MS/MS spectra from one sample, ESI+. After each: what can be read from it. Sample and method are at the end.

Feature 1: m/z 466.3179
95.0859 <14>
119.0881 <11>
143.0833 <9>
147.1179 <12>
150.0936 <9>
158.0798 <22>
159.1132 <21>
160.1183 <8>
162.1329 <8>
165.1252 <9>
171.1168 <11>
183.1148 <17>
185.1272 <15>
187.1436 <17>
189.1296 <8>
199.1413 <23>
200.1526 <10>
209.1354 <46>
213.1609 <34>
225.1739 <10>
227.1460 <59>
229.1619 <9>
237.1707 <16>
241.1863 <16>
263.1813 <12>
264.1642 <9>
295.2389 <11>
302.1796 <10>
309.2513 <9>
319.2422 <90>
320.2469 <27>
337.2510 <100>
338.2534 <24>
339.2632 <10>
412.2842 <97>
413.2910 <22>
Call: [M+H]+ of C26H43NO6; best candidate, uncertain: glycocholic acid, CC(CCC(=O)NCC(=O)O)C1CCC2C3C(O)CC4CC(O)CCC4(C)C3CC(O)C12C. Class: Steroids and steroid derivatives. (p = 0.54). tR 3.6 min.
Peak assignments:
95.0859 C7H11+
143.0833 C11H11+
147.1179 C11H15+
158.0798 C7H12NO3+
165.1252 C11H17O+
171.1168 C13H15+
183.1148 C14H15+
209.1354 C9H21O5+
213.1609 C16H21+
237.1707 C11H25O5+
263.1813 C13H27O5+
319.2422 C24H31+ (C2H13NO6 lost)
337.2510 C24H33O+ (C2H11NO5 lost)
339.2632 C24H35O+ (C2H9NO5 lost)
412.2842 C26H38NO3+ (3 H2O lost)
Possible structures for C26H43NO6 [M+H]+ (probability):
glycocholic acid, CC(CCC(=O)NCC(=O)O)C1CCC2C3C(O)CC4CC(O)CCC4(C)C3CC(O)C12C, p=0.54
CC(CCC(=O)NCC(=O)O)C1CCC2C3(O)CCC4CC(O)CCC4(C)C3CC(O)C12C, p=0.06
other, p=0.40

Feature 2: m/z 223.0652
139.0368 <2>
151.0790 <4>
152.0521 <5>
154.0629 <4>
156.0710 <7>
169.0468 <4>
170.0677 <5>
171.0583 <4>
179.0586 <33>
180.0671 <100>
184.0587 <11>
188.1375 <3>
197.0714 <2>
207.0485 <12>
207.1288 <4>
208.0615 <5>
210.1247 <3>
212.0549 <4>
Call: Reads as calcium adduct ion (CaC10H15O3+). (p = 0.88). tR 3.8 min.

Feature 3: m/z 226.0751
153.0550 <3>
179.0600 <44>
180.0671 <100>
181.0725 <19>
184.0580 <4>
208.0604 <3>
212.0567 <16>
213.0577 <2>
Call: Reads as calcium adduct ion (CaC6H18O6+). This scan alone may not settle the call. (p = 0.58). tR 3.8 min.

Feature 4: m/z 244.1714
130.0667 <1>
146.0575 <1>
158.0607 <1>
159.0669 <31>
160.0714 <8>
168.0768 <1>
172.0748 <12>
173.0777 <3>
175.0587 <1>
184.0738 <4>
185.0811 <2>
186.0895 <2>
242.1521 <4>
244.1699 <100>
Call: [M+H]+ of C16H21NO; best candidate, uncertain: HHQ, CCCCCCCc1cc(=O)c2ccccc2[nH]1. This scan alone may not settle the call. (p = 0.68). tR 3.9 min.
Peak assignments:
172.0748 C11H10NO+ (C5H12 lost)
186.0895 C12H12NO+ (C4H10 lost)
244.1699 C16H22NO+ precursor
Possible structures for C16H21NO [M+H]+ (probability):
HHQ, CCCCCCCc1cc(=O)c2ccccc2[nH]1, p=0.68
other, p=0.32

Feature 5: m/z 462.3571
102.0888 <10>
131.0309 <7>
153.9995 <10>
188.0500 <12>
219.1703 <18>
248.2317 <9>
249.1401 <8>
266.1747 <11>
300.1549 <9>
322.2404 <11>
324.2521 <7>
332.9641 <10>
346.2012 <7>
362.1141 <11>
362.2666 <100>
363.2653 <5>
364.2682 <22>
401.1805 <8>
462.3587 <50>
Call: Best ion formula, uncertain: C28H48NO4+. (p = 0.55). tR 4.0 min.
Peak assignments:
266.1747 C15H24NO3+ (C13H24O lost)
322.2404 C19H32NO3+ (C9H16O lost)
324.2521 C19H34NO3+ (C9H14O lost)
362.2666 C22H36NO3+ (C6H12O lost)
363.2653 C26H35O+ (C2H13NO3 lost)
462.3587 C28H48NO4+ precursor
Possible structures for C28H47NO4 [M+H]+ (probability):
CCCCc1cc(CCC(=O)OCCN2C(C)(C)CC(O)CC2(C)C)cc(CCCC)c1O, p=0.29
other, p=0.71

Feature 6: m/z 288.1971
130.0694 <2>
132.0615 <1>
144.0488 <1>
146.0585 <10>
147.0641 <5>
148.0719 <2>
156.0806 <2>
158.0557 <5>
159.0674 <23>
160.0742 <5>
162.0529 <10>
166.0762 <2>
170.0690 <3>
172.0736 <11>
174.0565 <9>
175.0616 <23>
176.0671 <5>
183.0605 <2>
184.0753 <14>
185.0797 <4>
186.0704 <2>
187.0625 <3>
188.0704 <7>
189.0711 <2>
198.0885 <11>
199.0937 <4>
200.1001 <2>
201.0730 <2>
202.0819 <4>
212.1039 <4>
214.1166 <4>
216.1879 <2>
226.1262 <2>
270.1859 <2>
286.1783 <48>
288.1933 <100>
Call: Ion formula C18H26NO2+; adduct and structure open. tR 4.1 min.

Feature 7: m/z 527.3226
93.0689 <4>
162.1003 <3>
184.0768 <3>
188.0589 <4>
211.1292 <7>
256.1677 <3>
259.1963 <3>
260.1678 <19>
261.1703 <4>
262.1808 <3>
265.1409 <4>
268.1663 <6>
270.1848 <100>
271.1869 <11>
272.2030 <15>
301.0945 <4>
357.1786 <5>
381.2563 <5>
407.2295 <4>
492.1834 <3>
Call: Tentatively Rha-C10-C10, CCCCCCCC(CC(=O)O)OC(=O)CC(CCCCCCC)OC1OC(C)C(O)C(O)C1O or a related isomer (C26H48O9, [M+Na]+). (p = 0.57). tR 4.2 min.
Peak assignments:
211.1292 C10H20NaO3+
381.2563 C20H38NaO5+ (C6H10O4 lost)
Possible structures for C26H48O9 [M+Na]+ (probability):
Rha-C10-C10, CCCCCCCC(CC(=O)O)OC(=O)CC(CCCCCCC)OC1OC(C)C(O)C(O)C1O, p=0.57
other, p=0.43

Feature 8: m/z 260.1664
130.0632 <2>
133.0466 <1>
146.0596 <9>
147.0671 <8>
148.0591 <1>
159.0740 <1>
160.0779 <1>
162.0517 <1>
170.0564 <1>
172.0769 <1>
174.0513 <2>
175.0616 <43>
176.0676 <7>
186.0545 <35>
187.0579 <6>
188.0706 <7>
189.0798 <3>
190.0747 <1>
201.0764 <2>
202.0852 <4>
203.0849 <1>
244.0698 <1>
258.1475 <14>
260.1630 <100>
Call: C16H22NO2+; most likely C16H21NO2 as [M+H]+. No structure assigned. (p = 0.76). tR 4.4 min.
Peak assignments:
146.0596 C9H8NO+ (C7H14O lost)
188.0706 C11H10NO2+ (C5H12 lost)
202.0852 C12H12NO2+ (C4H10 lost)
260.1630 C16H22NO2+ precursor
Possible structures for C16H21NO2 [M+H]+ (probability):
2-heptyl-3-hydroxy-4(1H)-Quinolone, CCCCCCCc1nc2ccccc2c(O)c1O, p=0.38
other, p=0.62

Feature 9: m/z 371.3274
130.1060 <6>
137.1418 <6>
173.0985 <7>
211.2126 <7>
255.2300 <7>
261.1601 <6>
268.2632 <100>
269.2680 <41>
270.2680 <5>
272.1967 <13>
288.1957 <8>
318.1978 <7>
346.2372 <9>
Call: Best ion formula, uncertain: C21H43N2O3+. (p = 0.77). tR 4.4 min.
Peak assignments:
255.2300 C16H31O2+ (C5H12N2O lost)
268.2632 C17H34NO+ (C4H9NO2 lost)

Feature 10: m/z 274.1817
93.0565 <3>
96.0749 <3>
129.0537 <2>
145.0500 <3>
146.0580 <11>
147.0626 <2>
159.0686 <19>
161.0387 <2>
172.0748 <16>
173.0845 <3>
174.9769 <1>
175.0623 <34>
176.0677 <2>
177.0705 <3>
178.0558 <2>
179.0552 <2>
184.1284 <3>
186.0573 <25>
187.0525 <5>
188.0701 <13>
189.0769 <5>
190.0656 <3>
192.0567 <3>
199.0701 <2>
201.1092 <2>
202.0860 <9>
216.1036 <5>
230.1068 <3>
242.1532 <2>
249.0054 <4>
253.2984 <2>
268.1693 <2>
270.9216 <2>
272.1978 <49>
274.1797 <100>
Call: C17H24NO2+; most likely C17H23NO2 as [M+H]+. No structure assigned. Class: Quinolines and derivatives. (p = 0.93). tR 4.6 min.
Peak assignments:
146.0580 C9H8NO+ (C8H16O lost)
172.0748 C11H10NO+ (C6H14O lost)
188.0701 C11H10NO2+ (C6H14 lost)
202.0860 C12H12NO2+ (C5H12 lost)
216.1036 C13H14NO2+ (C4H10 lost)
274.1797 C17H24NO2+ precursor
Possible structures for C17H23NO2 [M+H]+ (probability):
1-hydroxy-2-octylquinolin-4-one, CCCCCCCCc1cc(=O)c2ccccc2n1O, p=0.14
3-hydroxy-2-octyl-1H-quinolin-4-one, CCCCCCCCc1nc2ccccc2c(O)c1O (in silico), p=0.07
2-heptyl-1-methoxy-4(1H)-quinolinone, CCCCCCCc1cc(=O)c2ccccc2n1OC, p=0.06
other, p=0.73

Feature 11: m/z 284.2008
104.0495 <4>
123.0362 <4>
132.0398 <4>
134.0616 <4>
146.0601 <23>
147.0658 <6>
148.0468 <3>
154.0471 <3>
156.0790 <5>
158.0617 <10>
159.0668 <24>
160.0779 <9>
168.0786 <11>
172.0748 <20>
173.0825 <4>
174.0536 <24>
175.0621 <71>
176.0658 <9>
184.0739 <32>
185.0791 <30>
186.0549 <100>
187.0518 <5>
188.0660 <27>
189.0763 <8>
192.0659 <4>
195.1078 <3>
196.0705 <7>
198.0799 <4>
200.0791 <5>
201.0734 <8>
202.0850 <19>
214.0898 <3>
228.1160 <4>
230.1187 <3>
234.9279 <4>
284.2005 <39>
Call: Reads as calcium adduct ion (CaC13H30N3O+). (p = 0.91). tR 4.7 min.

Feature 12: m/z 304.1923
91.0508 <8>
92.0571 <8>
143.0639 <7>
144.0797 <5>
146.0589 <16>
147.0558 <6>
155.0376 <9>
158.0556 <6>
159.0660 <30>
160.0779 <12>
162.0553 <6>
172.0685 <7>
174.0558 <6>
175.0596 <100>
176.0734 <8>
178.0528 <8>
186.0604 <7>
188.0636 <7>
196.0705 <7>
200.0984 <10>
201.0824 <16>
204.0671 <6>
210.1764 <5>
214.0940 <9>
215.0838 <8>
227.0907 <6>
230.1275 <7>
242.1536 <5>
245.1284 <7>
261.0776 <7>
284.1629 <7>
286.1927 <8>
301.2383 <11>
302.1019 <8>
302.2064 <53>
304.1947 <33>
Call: Best ion formula, uncertain: C18H26NO3+. This scan alone may not settle the call. Much of the strong signal is not assigned to this ion. tR 4.7 min.

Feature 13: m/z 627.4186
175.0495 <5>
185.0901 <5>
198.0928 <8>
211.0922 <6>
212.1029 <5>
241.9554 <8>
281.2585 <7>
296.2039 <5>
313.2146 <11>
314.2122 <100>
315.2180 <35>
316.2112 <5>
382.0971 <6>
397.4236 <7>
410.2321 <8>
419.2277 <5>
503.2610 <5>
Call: C40H55N2O4+; most likely C20H27NO2 as [2M+H]+. No structure assigned. This ion alone may not settle the call. (p = 0.81). tR 4.8 min.
Peak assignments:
175.0495 C9H7N2O2+
185.0901 C8H13N2O3+
198.0928 C13H12NO+
281.2585 C17H33N2O+
314.2122 C20H28NO2+
410.2321 C25H32NO4+
419.2277 C26H31N2O3+

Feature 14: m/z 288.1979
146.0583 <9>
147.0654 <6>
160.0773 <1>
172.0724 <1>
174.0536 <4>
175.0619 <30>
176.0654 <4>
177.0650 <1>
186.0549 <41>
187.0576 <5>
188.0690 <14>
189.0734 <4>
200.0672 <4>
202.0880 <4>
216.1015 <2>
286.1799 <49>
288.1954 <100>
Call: Reads as calcium adduct ion (CaC17H30N+). (p = 0.56). tR 4.9 min.

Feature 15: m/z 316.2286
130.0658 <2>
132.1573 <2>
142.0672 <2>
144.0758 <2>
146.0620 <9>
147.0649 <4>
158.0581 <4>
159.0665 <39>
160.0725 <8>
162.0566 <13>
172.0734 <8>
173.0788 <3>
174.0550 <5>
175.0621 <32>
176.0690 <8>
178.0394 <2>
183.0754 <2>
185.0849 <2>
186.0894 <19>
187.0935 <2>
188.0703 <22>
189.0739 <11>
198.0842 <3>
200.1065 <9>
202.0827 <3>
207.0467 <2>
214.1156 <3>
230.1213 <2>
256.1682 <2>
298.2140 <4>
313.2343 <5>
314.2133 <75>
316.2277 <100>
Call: C20H30NO2+; most likely C20H29NO2 as [M+H]+. No structure assigned. Class: Quinolines and derivatives. (p = 0.97). tR 5.0 min.
Peak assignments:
158.0581 C10H8NO+ (C10H22O lost)
172.0734 C11H10NO+ (C9H20O lost)
174.0550 C10H8NO2+ (C10H22 lost)
176.0690 C10H10NO2+ (C10H20 lost)
186.0894 C12H12NO+ (C8H18O lost)
188.0703 C11H10NO2+ (C9H20 lost)
200.1065 C13H14NO+ (C7H16O lost)
298.2140 C20H28NO+ (H2O lost)
316.2277 C20H30NO2+ precursor
Possible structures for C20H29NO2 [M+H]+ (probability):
1-hydroxy-2-undecylquinolin-4-one, CCCCCCCCCCCc1cc(=O)c2ccccc2n1O, p=0.46
3-hydroxy-2-undecyl-1H-quinolin-4-one, CCCCCCCCCCCc1[nH]c2ccccc2c(=O)c1O, p=0.06
2-decyl-1-hydroxy-3-methylquinolin-4-one, CCCCCCCCCCc1c(C)c(=O)c2ccccc2n1O, p=0.04
other, p=0.44

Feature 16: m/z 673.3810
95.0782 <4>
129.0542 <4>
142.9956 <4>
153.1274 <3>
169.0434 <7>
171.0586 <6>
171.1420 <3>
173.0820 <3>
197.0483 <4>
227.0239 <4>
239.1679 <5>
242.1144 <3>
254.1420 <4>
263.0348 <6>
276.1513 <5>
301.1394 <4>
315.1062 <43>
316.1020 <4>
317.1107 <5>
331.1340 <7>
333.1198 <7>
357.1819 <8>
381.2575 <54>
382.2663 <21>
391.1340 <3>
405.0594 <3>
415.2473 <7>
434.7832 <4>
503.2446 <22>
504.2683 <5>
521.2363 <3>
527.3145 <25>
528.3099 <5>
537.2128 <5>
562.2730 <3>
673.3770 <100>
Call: Best ion formula, uncertain: C32H58NaO13+. (p = 0.56). tR 5.0 min.
Peak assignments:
129.0542 C6H9O3+
153.1274 C10H17O+
173.0820 C8H13O4+
381.2575 C20H38NaO5+
405.0594 C13H18NaO13+
415.2473 C18H39O10+
527.3145 C26H48NaO9+ (C6H10O4 lost)
673.3770 C32H58NaO13+ precursor
Possible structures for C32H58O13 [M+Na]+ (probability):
Rha-Rha-C10-C10, CCCCCCCC(CC(=O)O)OC(=O)CC(CCCCCCC)OC1OC(C)C(O)C(O)C1OC1OC(C)C(O)C(O)C1O, p=0.30
CCCCCCCC(CC(=O)O)OC(=O)CC(CCCCCCC)OC1OC(C)C(O)C(OC2OC(C)C(O)C(O)C2O)C1O, p=0.05
other, p=0.65

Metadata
Organism: Pseudomonas aeruginosa
Instrument: microTOF LC
Study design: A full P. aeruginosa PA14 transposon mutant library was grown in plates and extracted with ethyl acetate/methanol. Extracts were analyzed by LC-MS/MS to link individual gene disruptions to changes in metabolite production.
Strain: PA14
Genotype: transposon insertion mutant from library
Extract: ethyl acetate/methanol
Project: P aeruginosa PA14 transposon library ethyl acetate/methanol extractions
